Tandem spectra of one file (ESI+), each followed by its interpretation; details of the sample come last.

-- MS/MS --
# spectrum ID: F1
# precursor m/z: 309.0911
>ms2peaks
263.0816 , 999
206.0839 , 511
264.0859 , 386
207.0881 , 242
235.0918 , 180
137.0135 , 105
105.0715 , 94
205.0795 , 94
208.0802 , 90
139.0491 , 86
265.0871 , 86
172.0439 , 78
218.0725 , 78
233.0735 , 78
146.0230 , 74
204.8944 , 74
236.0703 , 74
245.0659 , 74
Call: [M+H]+ of C17H12N2O4, probably Flazin, O=C(O)c1cc2c([nH]c3ccccc32)c(-c2ccc(CO)o2)n1. Likely class: Harmala alkaloids. (p = 0.79). Elutes at 23.3 min.
Peak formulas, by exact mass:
263.0816 C16H11N2O2+
236.0703 C15H10NO2+
233.0735 C15H9N2O+
139.0491 C6H7N2O2+
Ranked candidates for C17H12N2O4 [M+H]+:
Flazin, O=C(O)c1cc2c([nH]c3ccccc32)c(-c2ccc(CO)o2)n1: 0.79
none of these: 0.21

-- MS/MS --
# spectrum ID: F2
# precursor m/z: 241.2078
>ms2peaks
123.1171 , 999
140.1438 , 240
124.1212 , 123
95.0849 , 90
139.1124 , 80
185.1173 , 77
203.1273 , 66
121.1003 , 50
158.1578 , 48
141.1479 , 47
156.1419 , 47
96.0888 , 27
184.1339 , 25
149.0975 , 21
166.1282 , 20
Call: No formula scored well. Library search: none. Elutes at 18.4 min.

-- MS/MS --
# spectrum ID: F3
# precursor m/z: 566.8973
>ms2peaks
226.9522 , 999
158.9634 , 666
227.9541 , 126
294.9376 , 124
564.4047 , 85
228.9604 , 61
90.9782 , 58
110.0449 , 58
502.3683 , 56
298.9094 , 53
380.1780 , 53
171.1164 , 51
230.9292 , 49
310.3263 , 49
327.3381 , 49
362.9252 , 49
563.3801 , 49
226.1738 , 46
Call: Likely inorganic or metal-containing ion. (p = 0.80). Elutes at 37.8 min.

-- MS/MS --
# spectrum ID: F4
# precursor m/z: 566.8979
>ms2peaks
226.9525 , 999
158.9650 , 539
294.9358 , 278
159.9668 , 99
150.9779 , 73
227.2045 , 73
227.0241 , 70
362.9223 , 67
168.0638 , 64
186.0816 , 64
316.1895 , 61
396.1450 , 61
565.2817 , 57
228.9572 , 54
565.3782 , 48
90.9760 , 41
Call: Likely inorganic or metal-containing ion. (p = 0.80). Elutes at 36.8 min.

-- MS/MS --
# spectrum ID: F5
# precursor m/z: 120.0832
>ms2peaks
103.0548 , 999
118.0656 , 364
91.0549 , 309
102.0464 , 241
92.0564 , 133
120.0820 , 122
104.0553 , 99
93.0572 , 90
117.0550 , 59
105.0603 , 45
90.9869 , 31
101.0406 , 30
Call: Losses from the precursor: NH3 to 103.0548. Fragments with one fitting formula: 118.0656 C8H8N+, 103.0548 C8H7+, 91.0549 C7H7+. Often a marker: 91.0549 (benzyl or tropylium); isomers are possible. No formula scored well. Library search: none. Elutes at 13.7 min.

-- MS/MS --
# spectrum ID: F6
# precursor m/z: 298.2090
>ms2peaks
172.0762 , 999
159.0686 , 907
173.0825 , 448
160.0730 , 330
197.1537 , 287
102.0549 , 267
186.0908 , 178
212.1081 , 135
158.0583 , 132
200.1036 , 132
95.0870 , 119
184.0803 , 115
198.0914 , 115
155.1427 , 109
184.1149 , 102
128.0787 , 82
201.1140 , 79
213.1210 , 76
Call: Fragments with one fitting formula: 102.0549 C4H8NO2+, 95.0870 C7H11+. No formula scored well. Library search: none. Elutes at 31.5 min.

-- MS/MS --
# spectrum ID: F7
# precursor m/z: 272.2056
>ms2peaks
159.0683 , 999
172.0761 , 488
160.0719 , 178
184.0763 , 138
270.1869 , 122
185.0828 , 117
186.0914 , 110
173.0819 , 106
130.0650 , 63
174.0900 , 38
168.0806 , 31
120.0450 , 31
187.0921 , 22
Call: [M+H]+ of C18H25NO; best candidate, uncertain: 2-Nonylquinolin-4(1h)-One, CCCCCCCCCc1cc(=O)c2ccccc2[nH]1. Likely class: Quinolines and derivatives. (p = 0.65). Elutes at 29.9 min.
Peak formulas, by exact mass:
186.0914 C12H12NO+
172.0761 C11H10NO+
130.0650 C9H8N+
Ranked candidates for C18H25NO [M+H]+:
2-Nonylquinolin-4(1h)-One, CCCCCCCCCc1cc(=O)c2ccccc2[nH]1: 0.65
3-methyl-2-octyl-1H-quinolin-4-one, CCCCCCCCc1[nH]c2ccccc2c(=O)c1C: 0.04
none of these: 0.31

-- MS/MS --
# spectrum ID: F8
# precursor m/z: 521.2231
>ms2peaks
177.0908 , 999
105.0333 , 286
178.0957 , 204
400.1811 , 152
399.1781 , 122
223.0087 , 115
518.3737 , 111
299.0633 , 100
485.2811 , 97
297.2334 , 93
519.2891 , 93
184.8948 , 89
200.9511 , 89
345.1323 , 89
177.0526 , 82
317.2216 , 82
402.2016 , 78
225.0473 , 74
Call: Best ion formula, uncertain: C28H34NaO8+. A better scan would help confirm this. (p = 0.66). Elutes at 37.9 min.
Peak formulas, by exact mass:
177.0908 C11H13O2+
177.0526 C8H10NaO3+
105.0333 C7H5O+

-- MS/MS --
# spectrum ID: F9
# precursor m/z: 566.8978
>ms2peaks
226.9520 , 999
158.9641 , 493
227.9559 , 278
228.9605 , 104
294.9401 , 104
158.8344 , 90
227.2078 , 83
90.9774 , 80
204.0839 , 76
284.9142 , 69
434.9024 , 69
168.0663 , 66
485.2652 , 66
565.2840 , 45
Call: Likely inorganic or metal-containing ion. (p = 0.80). Elutes at 36.3 min.

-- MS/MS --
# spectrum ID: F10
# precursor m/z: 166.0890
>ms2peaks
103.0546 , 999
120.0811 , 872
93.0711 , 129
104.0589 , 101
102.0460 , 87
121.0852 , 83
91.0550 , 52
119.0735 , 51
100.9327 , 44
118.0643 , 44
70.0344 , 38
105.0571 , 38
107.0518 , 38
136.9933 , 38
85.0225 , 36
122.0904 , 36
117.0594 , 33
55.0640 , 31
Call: Fragments with one fitting formula: 93.0711 C7H9+, 91.0550 C7H7+. No formula scored well. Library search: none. Elutes at 13.0 min.

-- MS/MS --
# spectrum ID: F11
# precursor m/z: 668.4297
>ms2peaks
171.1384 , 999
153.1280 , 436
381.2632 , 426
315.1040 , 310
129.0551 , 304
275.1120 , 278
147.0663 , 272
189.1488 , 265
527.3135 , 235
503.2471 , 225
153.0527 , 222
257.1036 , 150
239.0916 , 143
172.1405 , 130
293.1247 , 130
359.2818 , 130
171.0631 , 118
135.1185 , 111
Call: C32H62NO13+; most likely C32H58O13 as [M+NH4]+. No structure assigned. (p = 0.89). Elutes at 33.8 min.
Peak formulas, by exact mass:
293.1247 C12H21O8+
275.1120 C12H19O7+
257.1036 C12H17O6+
239.0916 C12H15O5+
189.1488 C10H21O3+
171.1384 C10H19O2+
153.1280 C10H17O+
147.0663 C6H11O4+
135.1185 C10H15+
129.0551 C6H9O3+
Ranked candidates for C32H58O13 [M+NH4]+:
Rha-Rha-C10-C10, CCCCCCCC(CC(=O)O)OC(=O)CC(CCCCCCC)OC1OC(C)C(O)C(O)C1OC1OC(C)C(O)C(O)C1O: 0.47
CCCCCCCC(CC(=O)O)OC(=O)CC(CCCCCCC)OC1OC(C)C(O)C(OC2OC(C)C(O)C(O)C2O)C1O: 0.12
none of these: 0.41

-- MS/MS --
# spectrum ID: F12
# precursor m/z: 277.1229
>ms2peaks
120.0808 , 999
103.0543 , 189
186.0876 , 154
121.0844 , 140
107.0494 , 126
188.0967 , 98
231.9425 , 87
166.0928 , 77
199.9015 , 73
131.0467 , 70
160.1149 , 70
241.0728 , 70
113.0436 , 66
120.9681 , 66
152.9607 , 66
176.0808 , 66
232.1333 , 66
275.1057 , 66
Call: C14H17N2O4+; most likely C14H16N2O4 as [M+H]+. No structure assigned. Likely class: Carboxylic acids and derivatives. A better scan would help confirm this. (p = 0.78). Elutes at 18.8 min.
Peak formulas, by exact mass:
131.0467 C4H7N2O3+
120.0808 C8H10N+
107.0494 C7H7O+
103.0543 C8H7+
Ranked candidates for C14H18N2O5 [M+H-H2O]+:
Glutamylphenylalanine, NC(CCC(=O)NC(Cc1ccccc1)C(=O)O)C(=O)O: 0.11
none of these: 0.89

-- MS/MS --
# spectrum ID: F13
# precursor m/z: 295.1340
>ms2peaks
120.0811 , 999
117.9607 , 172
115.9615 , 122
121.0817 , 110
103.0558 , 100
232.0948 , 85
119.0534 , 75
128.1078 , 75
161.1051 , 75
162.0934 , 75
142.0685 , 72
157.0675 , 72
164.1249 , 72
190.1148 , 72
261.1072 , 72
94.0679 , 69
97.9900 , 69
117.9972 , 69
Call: Fragments with one fitting formula: 120.0811 C8H10N+. Often a marker: 120.0811 (phenylalanine immonium); isomers are possible. No formula scored well. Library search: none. Elutes at 16.3 min.

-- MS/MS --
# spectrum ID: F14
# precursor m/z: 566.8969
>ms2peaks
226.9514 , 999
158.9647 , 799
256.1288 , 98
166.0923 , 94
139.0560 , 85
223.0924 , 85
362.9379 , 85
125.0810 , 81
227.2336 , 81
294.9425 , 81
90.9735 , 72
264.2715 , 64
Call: Likely inorganic or metal-containing ion. (p = 0.80). Elutes at 35.7 min.

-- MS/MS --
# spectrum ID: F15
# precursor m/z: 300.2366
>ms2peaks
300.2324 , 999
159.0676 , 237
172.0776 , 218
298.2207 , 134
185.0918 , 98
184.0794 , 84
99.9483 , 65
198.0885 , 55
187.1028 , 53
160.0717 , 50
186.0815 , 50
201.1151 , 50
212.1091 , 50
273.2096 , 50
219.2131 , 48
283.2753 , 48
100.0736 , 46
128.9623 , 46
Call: Ion formula C20H30NO+; adduct and structure open. A better scan would help confirm this. Elutes at 33.7 min.

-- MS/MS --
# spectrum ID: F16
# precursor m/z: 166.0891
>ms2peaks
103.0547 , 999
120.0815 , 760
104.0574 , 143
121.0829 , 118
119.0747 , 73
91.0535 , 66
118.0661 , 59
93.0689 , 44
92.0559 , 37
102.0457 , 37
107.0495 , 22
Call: Tentatively Phenylalanine, NC(Cc1ccccc1)C(=O)O or a related isomer (C9H11NO2, [M+H]+). (p = 0.53). Elutes at 6.4 min.
Peak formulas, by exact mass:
120.0815 C8H10N+
118.0661 C8H8N+
103.0547 C8H7+
93.0689 C7H9+
91.0535 C7H7+
Ranked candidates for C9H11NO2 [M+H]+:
Phenylalanine, NC(Cc1ccccc1)C(=O)O: 0.18
none of these: 0.82

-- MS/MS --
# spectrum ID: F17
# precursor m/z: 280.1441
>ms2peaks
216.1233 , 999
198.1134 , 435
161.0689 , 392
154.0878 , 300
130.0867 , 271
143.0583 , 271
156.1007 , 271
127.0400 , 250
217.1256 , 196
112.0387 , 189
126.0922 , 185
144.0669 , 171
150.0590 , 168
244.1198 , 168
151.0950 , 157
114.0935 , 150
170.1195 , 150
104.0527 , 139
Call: Losses from the precursor: 2 H2O to 244.1198. No formula scored well. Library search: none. Elutes at 5.4 min.

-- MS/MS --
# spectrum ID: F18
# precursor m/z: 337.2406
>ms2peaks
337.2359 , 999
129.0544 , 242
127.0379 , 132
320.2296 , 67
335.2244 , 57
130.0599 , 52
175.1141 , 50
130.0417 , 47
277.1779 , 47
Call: Best ion formula, uncertain: C20H33O4+. (p = 0.68). Elutes at 31.0 min.
Peak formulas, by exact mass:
337.2359 C20H33O4+ (precursor)
277.1779 C17H25O3+
129.0544 C6H9O3+
127.0379 C6H7O3+

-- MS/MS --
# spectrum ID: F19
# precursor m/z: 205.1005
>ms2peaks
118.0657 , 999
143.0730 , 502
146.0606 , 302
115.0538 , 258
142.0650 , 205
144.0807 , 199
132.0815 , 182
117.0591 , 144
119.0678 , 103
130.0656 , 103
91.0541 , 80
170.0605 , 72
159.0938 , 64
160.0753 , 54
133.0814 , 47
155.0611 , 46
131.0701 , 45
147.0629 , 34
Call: [M+H]+ of C11H12N2O2, probably Tryptophan, NC(Cc1c[nH]c2ccccc12)C(=O)O. Likely class: Indoles and derivatives. (p = 0.71). Elutes at 14.0 min.
Peak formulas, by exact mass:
170.0605 C11H8NO+
160.0753 C10H10NO+
155.0611 C10H7N2+
146.0606 C9H8NO+
144.0807 C10H10N+
142.0650 C10H8N+
132.0815 C9H10N+ (piece *Cc1c[nH]c2ccccc12)
130.0656 C9H8N+ indolylmethyl (quinolinium)
118.0657 C8H8N+ (piece *c1c[nH]c2ccccc12)
115.0538 C9H7+
91.0541 C7H7+
Ranked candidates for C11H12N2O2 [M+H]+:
Tryptophan, NC(Cc1c[nH]c2ccccc12)C(=O)O: 0.71
none of these: 0.29

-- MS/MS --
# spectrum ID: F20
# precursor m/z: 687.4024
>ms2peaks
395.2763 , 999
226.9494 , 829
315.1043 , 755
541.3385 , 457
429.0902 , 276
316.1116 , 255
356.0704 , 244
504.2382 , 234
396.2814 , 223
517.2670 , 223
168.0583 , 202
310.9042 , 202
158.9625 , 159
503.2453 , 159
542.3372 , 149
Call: Best ion formula, uncertain: C33H60NaO13+. A better scan would help confirm this. (p = 0.59). Elutes at 36.0 min.

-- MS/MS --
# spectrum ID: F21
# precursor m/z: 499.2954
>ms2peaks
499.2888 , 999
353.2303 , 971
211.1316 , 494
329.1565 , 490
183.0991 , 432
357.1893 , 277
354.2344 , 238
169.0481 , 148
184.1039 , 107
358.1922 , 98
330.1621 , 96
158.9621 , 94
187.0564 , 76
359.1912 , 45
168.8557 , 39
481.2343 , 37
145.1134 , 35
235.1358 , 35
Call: Tentatively CCCCCCCC(CC(=O)O)OC(=O)CC(CCCCC)OC1OC(C)C(O)C(O)C1O or a related isomer (C24H44O9, [M+Na]+). Likely class: Fatty Acyls. (p = 0.52). Elutes at 33.3 min.
Peak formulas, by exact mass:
499.2888 C24H44NaO9+ (precursor)
353.2303 C18H34NaO5+
187.0564 C6H12NaO5+
183.0991 C8H16NaO3+
Ranked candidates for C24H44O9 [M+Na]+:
CCCCCCCC(CC(=O)O)OC(=O)CC(CCCCC)OC1OC(C)C(O)C(O)C1O: 0.14
CCCCCCCC(CC(=O)OC(CCCCC)CC(=O)O)OC1OC(C)C(O)C(O)C1O (in silico): 0.05
none of these: 0.81

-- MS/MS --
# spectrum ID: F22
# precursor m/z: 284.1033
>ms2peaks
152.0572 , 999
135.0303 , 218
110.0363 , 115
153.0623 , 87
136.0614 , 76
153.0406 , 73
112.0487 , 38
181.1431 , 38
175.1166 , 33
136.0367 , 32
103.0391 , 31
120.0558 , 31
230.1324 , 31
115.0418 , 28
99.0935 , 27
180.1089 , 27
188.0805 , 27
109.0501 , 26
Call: Tentatively Guanosine, Nc1nc2c(ncn2C2OC(CO)C(O)C2O)c(=O)[nH]1 or a related isomer (C10H13N5O5, [M+H]+). (p = 0.59). Elutes at 13.1 min.
Peak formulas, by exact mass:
153.0406 C5H5N4O2+
152.0572 C5H6N5O+
Ranked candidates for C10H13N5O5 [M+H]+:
Guanosine, Nc1nc2c(ncn2C2OC(CO)C(O)C2O)c(=O)[nH]1: 0.35
none of these: 0.65

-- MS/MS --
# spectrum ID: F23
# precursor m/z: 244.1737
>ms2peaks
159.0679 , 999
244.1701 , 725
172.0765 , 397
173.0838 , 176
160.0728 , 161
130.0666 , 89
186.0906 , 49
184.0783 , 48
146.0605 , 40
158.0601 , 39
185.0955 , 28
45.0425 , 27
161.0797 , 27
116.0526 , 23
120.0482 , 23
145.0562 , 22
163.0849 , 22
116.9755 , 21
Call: [M+H]+ of C16H21NO, probably HHQ, CCCCCCCc1cc(=O)c2ccccc2[nH]1. A better scan would help confirm this. (p = 0.74). Elutes at 26.2 min.
Peak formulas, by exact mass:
244.1701 C16H22NO+ (precursor)
186.0906 C12H12NO+ (piece *CCCc1cc(=O)c2ccccc2[nH]1)
172.0765 C11H10NO+ (piece *CCc1cc(=O)c2ccccc2[nH]1)
146.0605 C9H8NO+ (piece *c1cc(=O)c2ccccc2[nH]1)
130.0666 C9H8N+
Ranked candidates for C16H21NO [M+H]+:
HHQ, CCCCCCCc1cc(=O)c2ccccc2[nH]1: 0.74
none of these: 0.26

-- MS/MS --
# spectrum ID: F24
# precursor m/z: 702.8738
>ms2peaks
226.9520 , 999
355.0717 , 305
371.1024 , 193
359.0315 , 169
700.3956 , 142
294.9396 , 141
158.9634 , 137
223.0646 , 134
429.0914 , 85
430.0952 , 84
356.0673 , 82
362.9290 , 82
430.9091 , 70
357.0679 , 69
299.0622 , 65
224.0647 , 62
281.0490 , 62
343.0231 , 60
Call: Reads as salt cluster ion (C10H10O20Na11+). (p = 0.68). Elutes at 36.8 min.

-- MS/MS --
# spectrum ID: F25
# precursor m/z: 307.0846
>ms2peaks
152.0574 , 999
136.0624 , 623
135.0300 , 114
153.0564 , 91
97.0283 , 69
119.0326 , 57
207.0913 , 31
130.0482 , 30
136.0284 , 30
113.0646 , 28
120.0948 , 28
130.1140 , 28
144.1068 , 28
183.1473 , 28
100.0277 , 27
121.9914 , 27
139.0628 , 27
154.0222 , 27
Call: Formula candidates: C16H11N4O3+ (68% of fragment height). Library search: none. Elutes at 13.3 min.

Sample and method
Organism: Pseudomonas aeruginosa
Acquired on: maXis
Preparation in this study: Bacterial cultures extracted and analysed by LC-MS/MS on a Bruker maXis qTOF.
Genotype: phzF2 transposon insertion mutant
Strain: PAO1 phzF2 transposon mutant
Project: Paeruginosa PAO1 - PhzF2 metabolomics
Repository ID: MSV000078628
